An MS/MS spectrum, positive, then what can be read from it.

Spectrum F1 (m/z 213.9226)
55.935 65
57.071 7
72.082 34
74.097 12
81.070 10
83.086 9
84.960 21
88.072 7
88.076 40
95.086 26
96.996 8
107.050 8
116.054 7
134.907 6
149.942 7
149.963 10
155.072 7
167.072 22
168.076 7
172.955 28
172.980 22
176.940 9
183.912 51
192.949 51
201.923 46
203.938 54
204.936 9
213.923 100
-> Reads as inorganic or metal-containing ion. Confidence 0.80. RT = 0.1 min

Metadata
Sample origin: Homo sapiens
Mass spectrometer: Q Exactive
Preparation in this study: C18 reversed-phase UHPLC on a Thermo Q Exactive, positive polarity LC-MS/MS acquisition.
Method: C18 RP-UHPLC, positive mode, Q Exactive
Material: feces
Project: ONR HumanStudy
Keywords: Sleep
